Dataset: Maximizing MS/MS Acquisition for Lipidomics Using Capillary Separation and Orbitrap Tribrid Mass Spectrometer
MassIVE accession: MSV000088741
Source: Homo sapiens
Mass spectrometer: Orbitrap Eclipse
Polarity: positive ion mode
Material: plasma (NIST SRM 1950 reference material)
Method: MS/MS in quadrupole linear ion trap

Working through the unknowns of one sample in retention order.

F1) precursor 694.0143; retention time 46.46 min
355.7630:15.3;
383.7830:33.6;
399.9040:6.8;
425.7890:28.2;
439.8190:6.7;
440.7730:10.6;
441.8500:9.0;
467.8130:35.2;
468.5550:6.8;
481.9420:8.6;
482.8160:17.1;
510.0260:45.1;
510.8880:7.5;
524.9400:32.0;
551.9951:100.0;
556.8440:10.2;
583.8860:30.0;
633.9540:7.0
Likely inorganic or metal-containing ion. Estimated probability 0.65.

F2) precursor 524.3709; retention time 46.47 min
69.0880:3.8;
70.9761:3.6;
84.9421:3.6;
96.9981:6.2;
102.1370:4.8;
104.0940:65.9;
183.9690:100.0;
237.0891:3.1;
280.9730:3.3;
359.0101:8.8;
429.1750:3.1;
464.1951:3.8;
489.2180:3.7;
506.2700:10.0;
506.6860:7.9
Tentative composition C26H55NO7P+. Some main peaks are unassigned, so the spectrum may be mixed.

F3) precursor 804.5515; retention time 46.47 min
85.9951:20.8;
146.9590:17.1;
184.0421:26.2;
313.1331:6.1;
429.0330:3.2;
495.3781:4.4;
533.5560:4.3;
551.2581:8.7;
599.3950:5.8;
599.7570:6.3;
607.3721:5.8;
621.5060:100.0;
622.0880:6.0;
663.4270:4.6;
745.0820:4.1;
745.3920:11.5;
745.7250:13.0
Tentative composition C44H80NNaO8P+.

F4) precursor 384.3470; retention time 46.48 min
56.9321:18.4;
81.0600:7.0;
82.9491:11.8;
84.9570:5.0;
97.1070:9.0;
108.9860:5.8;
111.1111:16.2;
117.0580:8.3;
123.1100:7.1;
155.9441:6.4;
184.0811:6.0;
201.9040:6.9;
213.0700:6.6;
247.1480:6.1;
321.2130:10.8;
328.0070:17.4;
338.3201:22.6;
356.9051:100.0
Tentative composition C23H46NO3+. Some main peaks are unassigned, so the spectrum may be mixed.

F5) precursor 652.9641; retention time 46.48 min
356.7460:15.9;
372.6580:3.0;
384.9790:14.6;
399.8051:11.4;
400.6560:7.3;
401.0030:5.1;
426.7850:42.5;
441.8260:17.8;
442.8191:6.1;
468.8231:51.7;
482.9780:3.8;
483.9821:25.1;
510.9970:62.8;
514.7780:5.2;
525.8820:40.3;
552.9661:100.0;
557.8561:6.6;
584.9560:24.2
Likely inorganic or metal-containing ion. Estimated probability 0.65.

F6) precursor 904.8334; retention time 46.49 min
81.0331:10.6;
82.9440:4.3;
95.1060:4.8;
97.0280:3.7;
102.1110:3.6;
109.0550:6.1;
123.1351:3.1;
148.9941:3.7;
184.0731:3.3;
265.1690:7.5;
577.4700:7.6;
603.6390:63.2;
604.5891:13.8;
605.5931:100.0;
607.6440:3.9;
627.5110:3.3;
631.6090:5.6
Tentative composition C57H110NO6+.

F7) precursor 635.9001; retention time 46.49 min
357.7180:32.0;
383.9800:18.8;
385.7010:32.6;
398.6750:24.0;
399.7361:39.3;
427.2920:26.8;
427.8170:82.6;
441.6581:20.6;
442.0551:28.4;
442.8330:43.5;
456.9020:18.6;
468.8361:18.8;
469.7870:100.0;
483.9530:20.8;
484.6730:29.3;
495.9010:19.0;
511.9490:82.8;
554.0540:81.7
Likely inorganic or metal-containing ion. Estimated probability 0.65.

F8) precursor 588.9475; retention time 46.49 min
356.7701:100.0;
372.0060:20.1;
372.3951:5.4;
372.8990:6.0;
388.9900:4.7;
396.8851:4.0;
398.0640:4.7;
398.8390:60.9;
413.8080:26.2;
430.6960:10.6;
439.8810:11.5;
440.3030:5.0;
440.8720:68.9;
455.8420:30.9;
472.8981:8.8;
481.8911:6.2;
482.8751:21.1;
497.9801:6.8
Likely inorganic or metal-containing ion. Estimated probability 0.65.

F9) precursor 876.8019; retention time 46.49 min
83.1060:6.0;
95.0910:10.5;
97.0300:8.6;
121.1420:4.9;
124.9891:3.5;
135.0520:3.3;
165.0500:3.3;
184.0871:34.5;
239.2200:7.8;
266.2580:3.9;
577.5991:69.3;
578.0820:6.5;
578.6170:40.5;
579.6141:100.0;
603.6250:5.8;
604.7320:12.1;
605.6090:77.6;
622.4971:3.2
Tentative composition C55H106NO6+.

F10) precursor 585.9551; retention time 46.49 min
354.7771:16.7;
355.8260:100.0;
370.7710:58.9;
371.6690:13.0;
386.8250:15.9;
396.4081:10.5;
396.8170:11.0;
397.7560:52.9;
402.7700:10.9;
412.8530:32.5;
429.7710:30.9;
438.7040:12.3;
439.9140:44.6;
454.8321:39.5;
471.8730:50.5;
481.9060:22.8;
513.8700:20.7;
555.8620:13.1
Likely inorganic or metal-containing ion. Estimated probability 0.65.

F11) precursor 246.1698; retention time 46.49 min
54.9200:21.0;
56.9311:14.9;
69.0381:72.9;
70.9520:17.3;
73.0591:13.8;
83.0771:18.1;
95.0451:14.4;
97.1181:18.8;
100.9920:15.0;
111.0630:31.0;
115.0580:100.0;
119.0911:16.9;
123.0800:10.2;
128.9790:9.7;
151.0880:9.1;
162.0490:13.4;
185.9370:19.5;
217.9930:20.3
Tentative composition C12H24NO4+. Some main peaks are unassigned, so the spectrum may be mixed.

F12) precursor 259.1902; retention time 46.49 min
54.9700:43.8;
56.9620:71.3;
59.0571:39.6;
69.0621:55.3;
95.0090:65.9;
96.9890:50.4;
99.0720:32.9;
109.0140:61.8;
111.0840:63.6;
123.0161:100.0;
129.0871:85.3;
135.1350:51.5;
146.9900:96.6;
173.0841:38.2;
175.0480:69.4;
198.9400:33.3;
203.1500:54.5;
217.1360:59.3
Formula: undetermined. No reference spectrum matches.

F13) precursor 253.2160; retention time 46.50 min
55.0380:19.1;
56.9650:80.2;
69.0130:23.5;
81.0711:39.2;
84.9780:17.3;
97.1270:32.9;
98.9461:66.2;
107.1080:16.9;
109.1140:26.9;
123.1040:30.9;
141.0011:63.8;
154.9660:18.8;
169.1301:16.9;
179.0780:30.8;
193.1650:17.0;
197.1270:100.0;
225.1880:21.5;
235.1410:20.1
Formula: undetermined. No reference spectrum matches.

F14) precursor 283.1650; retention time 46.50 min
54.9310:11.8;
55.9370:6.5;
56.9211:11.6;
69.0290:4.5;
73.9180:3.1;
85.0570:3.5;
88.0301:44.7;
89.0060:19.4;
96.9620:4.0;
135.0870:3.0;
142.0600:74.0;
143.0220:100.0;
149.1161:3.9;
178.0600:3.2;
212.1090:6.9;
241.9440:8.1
Tentative composition C14H23N2O4+. This scan alone may not settle the call.

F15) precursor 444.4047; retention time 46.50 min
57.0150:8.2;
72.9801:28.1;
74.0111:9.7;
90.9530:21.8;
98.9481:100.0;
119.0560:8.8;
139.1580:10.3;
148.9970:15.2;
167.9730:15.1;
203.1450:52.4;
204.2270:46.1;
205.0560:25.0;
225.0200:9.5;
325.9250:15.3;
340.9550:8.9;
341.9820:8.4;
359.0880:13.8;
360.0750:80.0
Composition C26H54NO4+; not identified further. This scan alone may not settle the call. Some main peaks are unassigned, so the spectrum may be mixed.

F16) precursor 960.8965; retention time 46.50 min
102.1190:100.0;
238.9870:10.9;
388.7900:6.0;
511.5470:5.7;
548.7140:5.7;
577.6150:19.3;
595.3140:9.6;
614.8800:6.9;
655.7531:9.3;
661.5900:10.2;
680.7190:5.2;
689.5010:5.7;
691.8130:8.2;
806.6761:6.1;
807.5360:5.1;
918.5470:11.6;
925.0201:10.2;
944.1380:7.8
Tentative composition C61H118NO6+. Some main peaks are unassigned, so the spectrum may be mixed.

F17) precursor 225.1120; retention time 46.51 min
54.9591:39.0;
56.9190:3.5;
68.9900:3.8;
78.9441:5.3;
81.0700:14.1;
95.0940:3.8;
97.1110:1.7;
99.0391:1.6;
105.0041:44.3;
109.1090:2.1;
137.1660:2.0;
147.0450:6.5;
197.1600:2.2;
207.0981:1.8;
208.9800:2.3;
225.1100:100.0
Composition C12H17O4+; not identified further. This scan alone may not settle the call.

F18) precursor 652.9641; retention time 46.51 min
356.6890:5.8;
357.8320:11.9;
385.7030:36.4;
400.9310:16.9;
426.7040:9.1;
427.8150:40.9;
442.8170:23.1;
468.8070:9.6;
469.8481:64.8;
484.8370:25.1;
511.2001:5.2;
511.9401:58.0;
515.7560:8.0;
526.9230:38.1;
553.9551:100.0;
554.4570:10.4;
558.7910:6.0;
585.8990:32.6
Likely inorganic or metal-containing ion. Estimated probability 0.65.

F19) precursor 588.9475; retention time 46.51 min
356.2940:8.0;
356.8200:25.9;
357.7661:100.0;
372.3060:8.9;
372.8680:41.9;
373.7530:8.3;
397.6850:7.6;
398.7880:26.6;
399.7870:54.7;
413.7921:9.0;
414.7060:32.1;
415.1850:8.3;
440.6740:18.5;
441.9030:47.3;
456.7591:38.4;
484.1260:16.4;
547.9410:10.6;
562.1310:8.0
Likely inorganic or metal-containing ion. Estimated probability 0.65.

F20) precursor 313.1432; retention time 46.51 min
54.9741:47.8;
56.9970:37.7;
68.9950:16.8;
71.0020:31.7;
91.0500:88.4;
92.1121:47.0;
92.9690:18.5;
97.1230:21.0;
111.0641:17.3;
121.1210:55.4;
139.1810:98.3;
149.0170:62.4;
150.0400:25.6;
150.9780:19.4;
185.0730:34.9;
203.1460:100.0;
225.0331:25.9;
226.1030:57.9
Formula: undetermined. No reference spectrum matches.

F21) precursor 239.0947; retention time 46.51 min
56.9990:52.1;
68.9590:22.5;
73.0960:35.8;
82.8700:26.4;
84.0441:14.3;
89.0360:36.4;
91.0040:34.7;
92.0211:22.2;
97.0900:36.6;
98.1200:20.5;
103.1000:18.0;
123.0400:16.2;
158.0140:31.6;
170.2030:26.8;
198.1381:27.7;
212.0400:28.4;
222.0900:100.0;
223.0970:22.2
Formula: undetermined. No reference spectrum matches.

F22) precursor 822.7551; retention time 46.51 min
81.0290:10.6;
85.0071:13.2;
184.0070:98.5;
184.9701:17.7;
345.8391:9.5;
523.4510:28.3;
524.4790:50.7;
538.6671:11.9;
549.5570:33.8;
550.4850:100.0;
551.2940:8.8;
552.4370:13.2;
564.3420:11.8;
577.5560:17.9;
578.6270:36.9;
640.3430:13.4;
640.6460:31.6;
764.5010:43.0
Tentative composition C51H100NO6+.

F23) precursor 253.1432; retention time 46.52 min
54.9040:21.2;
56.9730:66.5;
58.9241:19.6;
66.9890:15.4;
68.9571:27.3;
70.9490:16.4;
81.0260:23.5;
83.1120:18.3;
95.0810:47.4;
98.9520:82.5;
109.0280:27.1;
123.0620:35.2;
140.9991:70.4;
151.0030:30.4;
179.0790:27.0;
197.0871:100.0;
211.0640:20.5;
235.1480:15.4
Formula: undetermined. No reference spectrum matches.

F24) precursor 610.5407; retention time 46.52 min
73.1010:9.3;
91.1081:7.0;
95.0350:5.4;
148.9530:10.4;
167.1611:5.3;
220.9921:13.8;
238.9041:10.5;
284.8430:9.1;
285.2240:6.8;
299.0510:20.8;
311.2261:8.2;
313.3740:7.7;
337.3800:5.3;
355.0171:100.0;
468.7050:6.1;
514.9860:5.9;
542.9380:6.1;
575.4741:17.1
Formula: undetermined. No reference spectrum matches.

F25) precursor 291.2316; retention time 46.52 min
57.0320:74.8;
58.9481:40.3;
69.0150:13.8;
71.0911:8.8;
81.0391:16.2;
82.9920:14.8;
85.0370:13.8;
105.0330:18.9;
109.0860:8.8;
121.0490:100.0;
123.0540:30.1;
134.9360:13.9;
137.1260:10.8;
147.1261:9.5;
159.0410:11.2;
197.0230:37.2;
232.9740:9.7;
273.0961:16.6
Formula: undetermined. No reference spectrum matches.
